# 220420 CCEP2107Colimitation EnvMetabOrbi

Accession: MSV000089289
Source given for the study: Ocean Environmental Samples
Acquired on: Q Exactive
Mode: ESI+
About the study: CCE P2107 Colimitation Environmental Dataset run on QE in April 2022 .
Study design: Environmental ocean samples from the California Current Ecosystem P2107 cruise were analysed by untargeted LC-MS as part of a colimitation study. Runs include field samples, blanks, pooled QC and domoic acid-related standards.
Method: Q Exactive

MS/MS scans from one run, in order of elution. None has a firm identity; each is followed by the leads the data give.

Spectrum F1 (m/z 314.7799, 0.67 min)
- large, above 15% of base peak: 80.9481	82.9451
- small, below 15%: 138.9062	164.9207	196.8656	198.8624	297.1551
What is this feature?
Reads as inorganic or metal-containing ion. Confidence 0.80.

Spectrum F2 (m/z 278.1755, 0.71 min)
- large, above 15% of base peak: 278.1755 [precursor]
- small, below 15%: 80.9481	158.0815 [C7H12NO3+]	160.1121 [C11H14N+]	163.0867	216.1380 [C14H18NO+ (loss of C2H6O2)]	218.1173 [C13H16NO2+ (loss of C3H8O)]	232.0974	232.1333 [C14H18NO2+ (loss of C2H6O)]	234.1471	246.1116	260.0883	260.1291	260.1653 [C16H22NO2+ (loss of H2O)]
Which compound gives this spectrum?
Tentative composition C16H24NO3+. Confidence 0.85.

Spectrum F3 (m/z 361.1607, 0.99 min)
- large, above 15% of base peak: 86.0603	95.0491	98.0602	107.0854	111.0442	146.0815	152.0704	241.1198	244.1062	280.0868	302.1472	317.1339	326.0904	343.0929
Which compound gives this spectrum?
By mass alone: 152.0704 C8H10NO2+, 146.0815 C6H12NO3+, 111.0442 C6H7O2+, 107.0854 C8H11+, 98.0602 C5H8NO+, 95.0491 C6H7O+, 86.0603 C4H8NO+. Tentative formulas, best first: C15H25N2O8+ (score 0.37, explains 76%). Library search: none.

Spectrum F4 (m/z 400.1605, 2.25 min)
- large, above 15% of base peak: 85.0286 [C4H5O2+]	99.0442 [C5H7O2+]	111.0441 [C6H7O2+]	155.0340 [C7H7O4+]	169.0497 [C8H9O4+]	173.0449 [C7H9O5+]	301.1072 [C17H17O5+ (loss of CH9NO4)]	319.0820 [C16H15O7+ (loss of C2H11NO2)]	319.1187 [C17H19O6+ (loss of CH7NO3)]	347.1134 [C18H19O7+ (loss of 2 H2O + NH3)]	365.0877	365.1252	383.0998	383.1442
Annotation?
Likely formula C18H22O9 ([M+NH4]+, ion C18H26NO9+). Confidence 0.97.

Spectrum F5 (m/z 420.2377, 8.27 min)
- large, above 15% of base peak: 109.0650 [C7H9O+]	135.0807 [C9H11O+]	323.2006 [C22H27O2+ (loss of CH7NO4)]	327.1595 [C20H23O4+ (loss of C3H11NO2)]	341.2118 [C22H29O3+ (loss of CH5NO3)]	345.1703 [C20H25O5+ (loss of C3H9NO)]	359.1855 [C21H27O5+ (loss of C2H7NO)]	369.2071	373.1622	373.2065	387.1794	387.2182	405.1862
- small, below 15%: 299.1644 [C19H23O3+]
Identity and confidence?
Likely formula C23H30O6 ([M+NH4]+, ion C23H34NO6+). This scan alone may not settle the call. Confidence 0.88.

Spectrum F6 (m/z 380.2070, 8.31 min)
- large, above 15% of base peak: 239.1436 [C17H19O+]	241.1590 [C17H21O+]	243.1379 [C16H19O2+]	257.1539 [C17H21O2+]	271.1694 [C18H23O2+]	285.1487 [C18H21O3+ (loss of C2H9NO3)]	299.1637 [C19H23O3+ (loss of CH7NO3)]	303.1594 [C18H23O4+ (loss of C2H7NO2)]	313.1436 [C19H21O4+ (loss of CH9NO2)]	317.1749 [C19H25O4+ (loss of CH5NO2)]	327.1576	331.1542 [C19H23O5+ (loss of CH7NO)]	345.1683	363.1799 [C20H27O6+ (loss of NH3)]
Annotation?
Ion formula C20H30NO6+; adduct and structure open. Confidence 1.00.

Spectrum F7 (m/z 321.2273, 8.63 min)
- large, above 15% of base peak: 171.1382 [C10H19O2+]
- small, below 15%: 95.0858 [C7H11+]	107.0857 [C8H11+]	119.0855 [C9H11+]	145.1014 [C11H13+]	159.1170 [C12H15+]	173.0963 [C12H13O+]	201.1280	229.1226	243.1381	261.1488	289.1442	303.1595	303.1959
Best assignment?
Tentative composition C16H33O6+. Confidence 0.70.
Structure candidates for C16H32O6 [M+H]+, most likely first: 2-[2-[2-(2-hydroxyethoxy)ethoxy]ethoxy]ethyl octanoate, CCCCCCCC(=O)OCCOCCOCCOCCO, p=29%; CCCCC(CC)C(=O)OCCOCCOCCOCCO, p=21%; none of these, p=50%

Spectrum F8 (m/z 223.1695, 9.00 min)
- large, above 15% of base peak: 81.0701 [C6H9+]	93.0700 [C7H9+]	95.0857 [C7H11+]	97.0649 [C6H9O+]	105.0700 [C8H9+]	107.0857 [C8H11+]	121.1013 [C9H13+]	131.0857	145.1014 [C11H13+ (loss of C3H10O2)]	147.1170 [C11H15+ (loss of C3H8O2)]	149.0235	163.1118 [C11H15O+ (loss of C3H8O)]	187.1483 [C14H19+ (loss of 2 H2O)]	223.1688 [precursor]
Annotation?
Ion formula C14H23O2+; adduct and structure open. Confidence 1.00.

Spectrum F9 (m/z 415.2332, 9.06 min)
- large, above 15% of base peak: 83.0494 [C5H7O+]	111.0442 [C6H7O2+]	115.0755 [C6H11O2+]	129.0548 [C6H9O3+]	143.0704 [C7H11O3+]	215.1280 [C11H19O4+]
- small, below 15%: 81.0700 [C6H9+]	95.0859 [C7H11+]	97.0649 [C6H9O+]	107.0854 [C8H11+]	123.0806 [C8H11O+]	161.0811 [C7H13O4+]	201.1120 [C10H17O4+]	255.1589 [C14H23O4+]
Identity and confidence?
Tentative composition C21H35O8+. Confidence 0.67.

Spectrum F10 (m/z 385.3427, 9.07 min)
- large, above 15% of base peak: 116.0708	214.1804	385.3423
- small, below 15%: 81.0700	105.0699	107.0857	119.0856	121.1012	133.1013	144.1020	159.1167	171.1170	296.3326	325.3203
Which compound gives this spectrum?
Tentative formulas, best first: C22H45N2O3+ (score 0.75, explains 92%). If right, neutral C22H44N2O3, [M+H]+. If C22H45N2O3+: peaks explained: 296.3326 C20H42N+, 214.1804 C12H24NO2+, 171.1170 C13H15+, 159.1167 C12H15+, 144.1020 C7H14NO2+, 133.1013 C10H13+, 121.1012 C9H13+, 119.0856 C9H11+, 116.0708 C5H10NO2+, 107.0857 C8H11+, 105.0699 C8H9+, 81.0700 C6H9+. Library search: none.

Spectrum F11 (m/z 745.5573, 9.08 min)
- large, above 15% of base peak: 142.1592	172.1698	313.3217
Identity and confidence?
Tentative formulas, best first: C40H77N2O10+ (score 0.76, explains 90%). If C40H77N2O10+: fragment formulas: 313.3217 C19H41N2O+, 172.1698 C10H22NO+, 142.1592 C9H20N+. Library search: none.

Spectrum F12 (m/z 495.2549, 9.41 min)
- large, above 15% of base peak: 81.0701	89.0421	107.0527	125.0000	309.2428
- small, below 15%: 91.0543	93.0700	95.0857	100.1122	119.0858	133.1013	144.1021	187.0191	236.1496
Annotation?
By mass alone: 144.1021 C7H14NO2+, 133.1013 C10H13+, 119.0858 C9H11+, 100.1122 C6H14N+, 95.0857 C7H11+, 93.0700 C7H9+, 91.0543 C7H7+, 81.0701 C6H9+. No formula scored well. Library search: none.

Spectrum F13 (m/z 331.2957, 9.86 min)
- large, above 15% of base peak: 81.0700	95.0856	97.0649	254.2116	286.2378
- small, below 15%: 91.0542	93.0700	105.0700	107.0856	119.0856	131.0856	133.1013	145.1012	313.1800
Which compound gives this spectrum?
Precursor loses C2H7N to 286.2378. Tentative formulas, best first: C18H39N2O3+ (score 0.52, explains 91%). If C18H39N2O3+: main product ions: 286.2378 C16H32NO3+, 254.2116 C15H28NO2+, 145.1012 C11H13+, 133.1013 C10H13+, 131.0856 C10H11+, 119.0856 C9H11+, 107.0856 C8H11+, 105.0700 C8H9+, 97.0649 C6H9O+, 95.0856 C7H11+, 93.0700 C7H9+, 91.0542 C7H7+, 81.0700 C6H9+. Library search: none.

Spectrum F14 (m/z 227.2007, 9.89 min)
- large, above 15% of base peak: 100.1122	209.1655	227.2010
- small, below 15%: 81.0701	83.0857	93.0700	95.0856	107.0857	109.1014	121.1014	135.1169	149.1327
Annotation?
Likely formula C14H26O2 ([M+H]+, ion C14H27O2+). Some main peaks are unassigned, so the spectrum may be mixed.

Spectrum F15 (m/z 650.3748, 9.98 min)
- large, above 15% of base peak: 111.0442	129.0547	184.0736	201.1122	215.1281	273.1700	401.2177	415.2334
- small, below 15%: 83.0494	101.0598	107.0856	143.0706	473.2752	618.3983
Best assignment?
Tentative formulas, best first: C31H56NO13+ (score 0.81, explains 93%). If right, neutral C31H52O13, [M+NH4]+. If C31H56NO13+: main product ions: 473.2752 C24H41O9+, 415.2334 C21H35O8+, 401.2177 C20H33O8+, 273.1700 C14H25O5+, 215.1281 C11H19O4+, 201.1122 C10H17O4+, 143.0706 C7H11O3+, 129.0547 C6H9O3+, 111.0442 C6H7O2+, 107.0856 C8H11+, 101.0598 C5H9O2+, 83.0494 C5H7O+. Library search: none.

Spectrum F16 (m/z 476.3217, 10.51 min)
- large, above 15% of base peak: 111.0441 [C6H7O2+]	129.0547 [C6H9O3+]	201.1123 [C10H17O4+]	313.2376 [C18H33O4+]
- small, below 15%: 101.0598 [C5H9O2+]	147.0653 [C6H11O4+]
What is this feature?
[M+NH4]+ of C24H42O8; a weak lead is 9-[6-(8-carboxyoctoxy)-6-oxohexanoyl]oxynonanoic acid, O=C(O)CCCCCCCCOC(=O)CCCCC(=O)OCCCCCCCCC(=O)O or something close to it. Confidence 0.52.

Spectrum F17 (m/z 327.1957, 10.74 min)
- large, above 15% of base peak: 81.0701 [C6H9+]	107.0493 [C7H7O+]	109.0651 [C7H9O+]	121.0650 [C8H9O+]	121.1013 [C9H13+]	133.0650 [C9H9O+]	147.0806 [C10H11O+]	159.0807 [C11H11O+]	185.0964 [C13H13O+]	199.1122 [C14H15O+]	277.2163	295.1705 [C20H23O2+ (loss of CH4O)]	313.2381	327.1962 [precursor]
What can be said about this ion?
Ion formula C21H27O3+; adduct and structure open. Confidence 1.00.
